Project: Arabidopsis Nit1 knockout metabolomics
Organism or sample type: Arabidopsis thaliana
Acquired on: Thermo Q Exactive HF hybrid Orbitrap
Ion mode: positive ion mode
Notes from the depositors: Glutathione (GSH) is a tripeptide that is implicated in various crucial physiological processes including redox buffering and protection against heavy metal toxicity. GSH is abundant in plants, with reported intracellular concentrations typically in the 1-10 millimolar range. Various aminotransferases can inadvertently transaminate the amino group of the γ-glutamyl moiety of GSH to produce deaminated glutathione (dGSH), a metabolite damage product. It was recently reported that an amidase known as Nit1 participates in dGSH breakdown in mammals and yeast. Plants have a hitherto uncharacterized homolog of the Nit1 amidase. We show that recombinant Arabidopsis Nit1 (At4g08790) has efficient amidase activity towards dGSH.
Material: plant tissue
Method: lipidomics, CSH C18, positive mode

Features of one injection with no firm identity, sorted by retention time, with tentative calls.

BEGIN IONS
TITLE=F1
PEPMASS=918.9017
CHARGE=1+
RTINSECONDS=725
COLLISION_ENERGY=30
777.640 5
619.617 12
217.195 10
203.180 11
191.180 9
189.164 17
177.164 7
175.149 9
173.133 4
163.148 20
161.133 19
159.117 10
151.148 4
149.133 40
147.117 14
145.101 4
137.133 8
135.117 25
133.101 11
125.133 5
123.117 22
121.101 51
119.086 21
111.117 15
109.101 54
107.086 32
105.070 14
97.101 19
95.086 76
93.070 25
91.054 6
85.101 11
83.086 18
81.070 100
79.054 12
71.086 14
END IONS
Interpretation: Small ions: 163.148 C12H19+, 161.133 C12H17+, 159.117 C12H15+, 149.133 C11H17+, 147.117 C11H15+, 137.133 C10H17+, 133.101 C10H13+, 123.117 C9H15+, 119.086 C9H11+, 111.117 C8H15+, 109.101 C8H13+, 107.086 C8H11+, 105.070 C8H9+, 97.101 C7H13+, 95.086 C7H11+, 93.070 C7H9+, 91.054 C7H7+, 85.101 C6H13+, 83.086 C6H11+, 81.070 C6H9+, 79.054 C6H7+, 71.086 C5H11+. No formula scored well. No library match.

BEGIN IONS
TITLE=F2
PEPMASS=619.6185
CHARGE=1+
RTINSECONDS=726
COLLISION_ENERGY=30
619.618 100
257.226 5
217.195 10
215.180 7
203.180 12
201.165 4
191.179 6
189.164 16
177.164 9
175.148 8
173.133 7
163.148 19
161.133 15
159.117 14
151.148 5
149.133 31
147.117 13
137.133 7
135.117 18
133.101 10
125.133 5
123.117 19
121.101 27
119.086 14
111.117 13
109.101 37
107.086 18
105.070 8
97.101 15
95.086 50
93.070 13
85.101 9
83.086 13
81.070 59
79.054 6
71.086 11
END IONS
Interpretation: Tentative formulas, best first: C45H79+ (100% of fragment height). If right, neutral C45H78, [M+H]+. Under C45H79+: assigned ions: 257.226 C19H29+, 217.195 C16H25+, 215.180 C16H23+, 203.180 C15H23+, 201.165 C15H21+, 191.179 C14H23+, 189.164 C14H21+, 177.164 C13H21+, 175.148 C13H19+, 173.133 C13H17+, 163.148 C12H19+, 161.133 C12H17+, 159.117 C12H15+, 151.148 C11H19+, 149.133 C11H17+, 147.117 C11H15+, 137.133 C10H17+, 133.101 C10H13+, 125.133 C9H17+, 123.117 C9H15+, 119.086 C9H11+, 111.117 C8H15+, 109.101 C8H13+, 107.086 C8H11+, 105.070 C8H9+, 97.101 C7H13+, 95.086 C7H11+, 93.070 C7H9+, 85.101 C6H13+, 83.086 C6H11+, 81.070 C6H9+, 79.054 C6H7+, 71.086 C5H11+. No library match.

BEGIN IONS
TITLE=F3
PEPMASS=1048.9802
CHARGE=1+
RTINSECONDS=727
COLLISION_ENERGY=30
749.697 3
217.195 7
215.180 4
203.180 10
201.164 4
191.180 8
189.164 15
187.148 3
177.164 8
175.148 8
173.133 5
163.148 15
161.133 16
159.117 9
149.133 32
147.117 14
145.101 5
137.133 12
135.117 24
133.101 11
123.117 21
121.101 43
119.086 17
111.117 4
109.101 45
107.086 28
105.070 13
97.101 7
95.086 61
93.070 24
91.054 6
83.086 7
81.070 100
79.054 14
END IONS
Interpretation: Small ions: 173.133 C13H17+, 163.148 C12H19+, 161.133 C12H17+, 159.117 C12H15+, 149.133 C11H17+, 147.117 C11H15+, 137.133 C10H17+, 133.101 C10H13+, 123.117 C9H15+, 119.086 C9H11+, 109.101 C8H13+, 107.086 C8H11+, 105.070 C8H9+, 97.101 C7H13+, 95.086 C7H11+, 93.070 C7H9+, 91.054 C7H7+, 83.086 C6H11+, 81.070 C6H9+, 79.054 C6H7+. No formula scored well. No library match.

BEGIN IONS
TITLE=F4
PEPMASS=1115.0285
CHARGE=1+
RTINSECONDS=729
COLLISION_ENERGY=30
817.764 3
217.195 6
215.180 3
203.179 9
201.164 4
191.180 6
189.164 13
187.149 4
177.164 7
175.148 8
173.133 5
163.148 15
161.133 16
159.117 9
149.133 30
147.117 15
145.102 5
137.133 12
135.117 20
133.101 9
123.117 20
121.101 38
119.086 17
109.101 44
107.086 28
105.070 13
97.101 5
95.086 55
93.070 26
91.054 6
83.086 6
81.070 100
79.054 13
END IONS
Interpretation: Small ions: 163.148 C12H19+, 161.133 C12H17+, 159.117 C12H15+, 149.133 C11H17+, 147.117 C11H15+, 137.133 C10H17+, 133.101 C10H13+, 123.117 C9H15+, 119.086 C9H11+, 109.101 C8H13+, 107.086 C8H11+, 105.070 C8H9+, 97.101 C7H13+, 95.086 C7H11+, 93.070 C7H9+, 91.054 C7H7+, 83.086 C6H11+, 81.070 C6H9+, 79.054 C6H7+. No formula scored well. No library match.

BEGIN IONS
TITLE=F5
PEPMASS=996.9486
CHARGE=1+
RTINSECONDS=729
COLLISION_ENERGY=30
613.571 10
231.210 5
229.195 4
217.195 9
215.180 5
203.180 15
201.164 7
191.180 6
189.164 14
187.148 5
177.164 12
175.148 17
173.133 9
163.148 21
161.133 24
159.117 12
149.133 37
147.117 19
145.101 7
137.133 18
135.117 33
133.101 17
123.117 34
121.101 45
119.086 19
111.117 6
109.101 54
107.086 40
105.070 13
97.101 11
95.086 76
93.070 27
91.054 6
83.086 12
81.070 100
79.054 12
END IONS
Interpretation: Small ions: 173.133 C13H17+, 163.148 C12H19+, 161.133 C12H17+, 159.117 C12H15+, 149.133 C11H17+, 147.117 C11H15+, 145.101 C11H13+, 137.133 C10H17+, 133.101 C10H13+, 123.117 C9H15+, 119.086 C9H11+, 111.117 C8H15+, 109.101 C8H13+, 107.086 C8H11+, 105.070 C8H9+, 97.101 C7H13+, 95.086 C7H11+, 93.070 C7H9+, 91.054 C7H7+, 83.086 C6H11+, 81.070 C6H9+, 79.054 C6H7+. No formula scored well. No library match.

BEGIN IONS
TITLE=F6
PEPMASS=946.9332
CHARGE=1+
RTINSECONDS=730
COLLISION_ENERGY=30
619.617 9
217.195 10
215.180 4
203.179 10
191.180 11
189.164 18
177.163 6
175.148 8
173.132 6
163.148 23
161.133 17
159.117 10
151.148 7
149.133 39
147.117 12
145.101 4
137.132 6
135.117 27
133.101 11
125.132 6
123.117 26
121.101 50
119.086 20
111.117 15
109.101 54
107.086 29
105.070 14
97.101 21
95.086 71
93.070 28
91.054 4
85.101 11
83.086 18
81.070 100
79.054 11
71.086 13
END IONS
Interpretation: Small ions: 163.148 C12H19+, 161.133 C12H17+, 159.117 C12H15+, 151.148 C11H19+, 149.133 C11H17+, 147.117 C11H15+, 137.132 C10H17+, 133.101 C10H13+, 125.132 C9H17+, 123.117 C9H15+, 119.086 C9H11+, 111.117 C8H15+, 109.101 C8H13+, 107.086 C8H11+, 105.070 C8H9+, 97.101 C7H13+, 95.086 C7H11+, 93.070 C7H9+, 85.101 C6H13+, 83.086 C6H11+, 81.070 C6H9+, 79.054 C6H7+, 71.086 C5H11+. No formula scored well. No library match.

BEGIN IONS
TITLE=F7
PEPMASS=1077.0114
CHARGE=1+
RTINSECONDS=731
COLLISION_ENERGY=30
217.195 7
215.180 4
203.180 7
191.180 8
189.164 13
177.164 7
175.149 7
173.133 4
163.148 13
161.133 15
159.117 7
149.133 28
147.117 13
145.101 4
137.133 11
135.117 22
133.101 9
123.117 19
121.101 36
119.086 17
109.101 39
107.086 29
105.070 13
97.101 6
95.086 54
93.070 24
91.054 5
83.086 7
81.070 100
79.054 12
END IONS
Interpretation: Small ions: 163.148 C12H19+, 161.133 C12H17+, 159.117 C12H15+, 149.133 C11H17+, 147.117 C11H15+, 137.133 C10H17+, 133.101 C10H13+, 123.117 C9H15+, 119.086 C9H11+, 109.101 C8H13+, 107.086 C8H11+, 105.070 C8H9+, 97.101 C7H13+, 95.086 C7H11+, 93.070 C7H9+, 91.054 C7H7+, 83.086 C6H11+, 81.070 C6H9+, 79.054 C6H7+. No formula scored well. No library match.

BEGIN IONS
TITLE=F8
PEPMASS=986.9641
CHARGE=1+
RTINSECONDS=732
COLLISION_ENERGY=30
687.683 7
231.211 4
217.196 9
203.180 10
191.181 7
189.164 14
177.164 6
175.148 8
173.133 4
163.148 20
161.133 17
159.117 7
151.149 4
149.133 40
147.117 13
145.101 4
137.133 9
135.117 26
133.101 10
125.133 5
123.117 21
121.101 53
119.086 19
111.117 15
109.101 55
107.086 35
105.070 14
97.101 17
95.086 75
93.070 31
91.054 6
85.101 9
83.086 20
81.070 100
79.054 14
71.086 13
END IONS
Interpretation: Small ions: 163.148 C12H19+, 161.133 C12H17+, 159.117 C12H15+, 149.133 C11H17+, 147.117 C11H15+, 137.133 C10H17+, 133.101 C10H13+, 125.133 C9H17+, 123.117 C9H15+, 119.086 C9H11+, 111.117 C8H15+, 109.101 C8H13+, 107.086 C8H11+, 105.070 C8H9+, 97.101 C7H13+, 95.086 C7H11+, 93.070 C7H9+, 91.054 C7H7+, 85.101 C6H13+, 83.086 C6H11+, 81.070 C6H9+, 79.054 C6H7+, 71.086 C5H11+. No formula scored well. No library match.
